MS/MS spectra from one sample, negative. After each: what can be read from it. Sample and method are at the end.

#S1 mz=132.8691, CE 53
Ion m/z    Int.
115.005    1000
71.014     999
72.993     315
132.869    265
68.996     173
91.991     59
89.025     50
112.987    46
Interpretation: Not annotated. The spectrum may be mixed. RT = 16.4 min

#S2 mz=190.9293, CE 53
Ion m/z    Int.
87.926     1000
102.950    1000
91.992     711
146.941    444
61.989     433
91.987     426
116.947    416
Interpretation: Likely inorganic or metal-containing ion. RT = 16.3 min

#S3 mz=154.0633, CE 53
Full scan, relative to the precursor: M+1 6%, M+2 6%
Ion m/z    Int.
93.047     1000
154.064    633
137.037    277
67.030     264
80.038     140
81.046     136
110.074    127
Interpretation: Neutral losses: NH3 to 137.037, CO2 to 110.074. By mass alone: 81.046 C4H5N2-, 67.030 C3H3N2-. RT = 16.0 min

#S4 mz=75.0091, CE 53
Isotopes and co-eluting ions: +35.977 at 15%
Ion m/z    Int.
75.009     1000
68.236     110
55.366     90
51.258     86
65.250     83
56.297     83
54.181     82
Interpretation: The ion is C2H3O3-. A better scan would help confirm this. RT = 16.2 min

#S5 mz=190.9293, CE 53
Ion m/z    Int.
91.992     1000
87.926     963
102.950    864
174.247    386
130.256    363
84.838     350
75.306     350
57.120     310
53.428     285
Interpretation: Likely inorganic or metal-containing ion. A better scan would help confirm this. RT = 15.9 min

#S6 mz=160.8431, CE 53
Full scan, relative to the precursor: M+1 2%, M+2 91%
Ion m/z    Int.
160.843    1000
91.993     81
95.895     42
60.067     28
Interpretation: Likely inorganic or metal-containing ion. A better scan would help confirm this. RT = 15.8 min

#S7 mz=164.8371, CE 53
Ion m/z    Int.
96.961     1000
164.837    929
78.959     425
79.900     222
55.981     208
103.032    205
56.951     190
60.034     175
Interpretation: Likely inorganic or metal-containing ion. RT = 15.8 min

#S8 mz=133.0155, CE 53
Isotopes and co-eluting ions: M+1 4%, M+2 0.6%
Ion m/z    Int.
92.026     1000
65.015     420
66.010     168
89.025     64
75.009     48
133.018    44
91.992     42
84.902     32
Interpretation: Best ion formula, uncertain: C5HN4O-. Much of the strong signal is not assigned to this ion. RT = 15.8 min

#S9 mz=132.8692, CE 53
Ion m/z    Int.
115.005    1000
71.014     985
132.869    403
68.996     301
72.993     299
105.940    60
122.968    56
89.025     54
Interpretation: Unknown. The spectrum may be mixed. RT = 15.7 min

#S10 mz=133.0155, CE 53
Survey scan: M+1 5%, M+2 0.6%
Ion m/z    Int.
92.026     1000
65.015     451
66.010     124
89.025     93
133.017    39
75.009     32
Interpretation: Best ion formula, uncertain: C5HN4O-. Much of the strong signal is not assigned to this ion. RT = 16.2 min

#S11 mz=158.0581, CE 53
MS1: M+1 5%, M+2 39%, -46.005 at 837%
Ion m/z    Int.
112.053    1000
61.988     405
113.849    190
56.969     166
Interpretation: Best ion formula, uncertain: C3H13NO4P-. A better scan would help confirm this. RT = 16.2 min

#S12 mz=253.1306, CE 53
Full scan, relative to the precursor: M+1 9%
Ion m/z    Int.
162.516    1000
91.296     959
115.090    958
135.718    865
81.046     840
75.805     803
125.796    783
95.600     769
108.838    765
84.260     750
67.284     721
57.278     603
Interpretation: Best ion formula, uncertain: C11H17N4O3-. A better scan would help confirm this. Much of the strong signal is not assigned to this ion. RT = 15.8 min

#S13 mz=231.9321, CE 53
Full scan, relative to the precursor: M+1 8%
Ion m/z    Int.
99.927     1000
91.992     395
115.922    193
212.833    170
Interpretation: Likely inorganic or metal-containing ion. RT = 16.0 min

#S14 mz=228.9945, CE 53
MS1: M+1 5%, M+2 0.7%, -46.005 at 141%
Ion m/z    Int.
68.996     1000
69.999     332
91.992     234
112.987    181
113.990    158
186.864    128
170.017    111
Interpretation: The ion is C4H3F6O4-. A better scan would help confirm this. RT = 16.1 min.
Peak formulas, by exact mass: 68.996: CF3-

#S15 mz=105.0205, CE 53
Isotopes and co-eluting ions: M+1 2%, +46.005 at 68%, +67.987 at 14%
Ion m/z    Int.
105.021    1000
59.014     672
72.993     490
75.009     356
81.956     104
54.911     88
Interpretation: Neutral losses: CH2O to 75.009, CH4O to 72.993. By mass alone: 75.009 C2H3O3-, 72.993 C2HO3-, 59.014 C2H3O2-. RT = 16.4 min

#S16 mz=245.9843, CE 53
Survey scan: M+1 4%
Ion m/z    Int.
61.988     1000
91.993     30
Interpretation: Formula candidates: C4H9NO7PS- (score 0.54, explains 60%). RT = 16.1 min

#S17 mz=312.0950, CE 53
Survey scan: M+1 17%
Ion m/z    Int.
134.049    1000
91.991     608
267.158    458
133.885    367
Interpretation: [M+HCOO]- of C10H13N5O4; a weak lead is Adenosine, Nc1ncnc2c1ncn2C1OC(CO)C(O)C1O or something close to it. RT = 15.9 min.
Candidates for C10H13N5O4 [M+HCOO]-, with the chance of each: Adenosine, Nc1ncnc2c1ncn2C1OC(CO)C(O)C1O (0.38); other (0.62)
Peak formulas, by exact mass: 134.049: C7H6N2O-•

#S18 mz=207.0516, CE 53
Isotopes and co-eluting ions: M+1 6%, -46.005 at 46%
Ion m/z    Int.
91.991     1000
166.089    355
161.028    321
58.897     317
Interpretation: Best ion formula, uncertain: C7H11O7-. A better scan would help confirm this. RT = 15.9 min

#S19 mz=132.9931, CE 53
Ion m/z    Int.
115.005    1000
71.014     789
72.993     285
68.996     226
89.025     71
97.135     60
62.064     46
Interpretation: By mass alone: 71.014 C3H3O2-. The spectrum may be mixed. RT = 15.9 min

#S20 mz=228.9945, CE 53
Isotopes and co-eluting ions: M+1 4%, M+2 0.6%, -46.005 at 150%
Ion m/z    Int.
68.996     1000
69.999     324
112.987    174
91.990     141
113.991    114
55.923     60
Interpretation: The ion is C4H3F6O4-. Class: Organooxygen compounds. A better scan would help confirm this. RT = 15.6 min.
Peak formulas, by exact mass: 68.996: CF3-

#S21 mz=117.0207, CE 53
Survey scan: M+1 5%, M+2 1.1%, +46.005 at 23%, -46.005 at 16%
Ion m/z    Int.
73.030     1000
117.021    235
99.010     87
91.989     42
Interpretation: Neutral losses: CO2 to 73.030. By mass alone: 73.030 C3H5O2-. RT = 16.1 min

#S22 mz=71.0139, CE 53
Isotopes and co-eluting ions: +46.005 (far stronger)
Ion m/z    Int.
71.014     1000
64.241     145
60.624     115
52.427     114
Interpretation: The ion is C3H3O2-. A better scan would help confirm this. RT = 16.3 min

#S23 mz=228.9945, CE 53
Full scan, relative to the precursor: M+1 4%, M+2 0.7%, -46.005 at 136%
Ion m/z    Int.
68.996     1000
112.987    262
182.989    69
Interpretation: Best ion formula, uncertain: C4H3F6O4-. RT = 16.2 min.
Peak formulas, by exact mass: 68.996: CF3-; 182.989: C3HF6O2- (loss of CH2O2)

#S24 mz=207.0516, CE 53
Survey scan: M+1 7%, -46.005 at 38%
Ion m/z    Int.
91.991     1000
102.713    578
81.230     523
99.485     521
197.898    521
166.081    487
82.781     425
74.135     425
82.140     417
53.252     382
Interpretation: The ion is C7H11O7-. A better scan would help confirm this. Much of the strong signal is not assigned to this ion. RT = 16.3 min

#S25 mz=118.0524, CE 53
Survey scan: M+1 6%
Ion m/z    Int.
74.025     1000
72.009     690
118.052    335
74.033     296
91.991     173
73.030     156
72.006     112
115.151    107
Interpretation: Neutral losses: CH3NO to 73.030. By mass alone: 74.025 C2H4NO2-, 73.030 C3H5O2-, 72.009 C2H2NO2-. Often a marker: 74.025 (glycinate); isomers are possible. RT = 16.3 min

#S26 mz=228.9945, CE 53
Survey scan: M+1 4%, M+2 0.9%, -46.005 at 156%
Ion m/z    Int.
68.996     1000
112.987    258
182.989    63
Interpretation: Best ion formula, uncertain: C4H3F6O4-. RT = 15.8 min.
Peak formulas, by exact mass: 68.996: CF3-; 182.989: C3HF6O2- (loss of CH2O2)

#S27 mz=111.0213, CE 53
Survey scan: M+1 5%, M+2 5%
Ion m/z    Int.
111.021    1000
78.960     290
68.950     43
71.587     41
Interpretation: Likely inorganic or metal-containing ion. A better scan would help confirm this. RT = 15.7 min

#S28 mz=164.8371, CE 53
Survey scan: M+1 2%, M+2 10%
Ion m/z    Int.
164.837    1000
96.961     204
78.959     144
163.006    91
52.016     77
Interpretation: Likely inorganic or metal-containing ion. A better scan would help confirm this. RT = 16.3 min

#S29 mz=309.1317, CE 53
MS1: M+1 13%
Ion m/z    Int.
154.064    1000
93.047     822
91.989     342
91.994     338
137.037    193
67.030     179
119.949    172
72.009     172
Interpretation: Best ion formula, uncertain: C12H17N6O4-. A better scan would help confirm this. RT = 16.1 min.
Peak formulas, by exact mass: 67.030: C3H3N2-; 72.009: C2H2NO2-; 93.047: C5H5N2-; 154.064: C8H10O3-•

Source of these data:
Species: Mus musculus
MS platform: Thermo Q Exactive Orbitrap
Study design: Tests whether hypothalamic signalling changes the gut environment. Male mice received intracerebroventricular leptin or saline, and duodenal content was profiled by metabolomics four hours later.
Run details: treatment: vehicle (saline); time: 4 h after injection; material: duodenum intestinal content; treatment group: Vehicle; chromatography: HILIC; Merck SeQuant ZIC-HILIC (150 x 2.1 mm, 5 µm)
Dataset: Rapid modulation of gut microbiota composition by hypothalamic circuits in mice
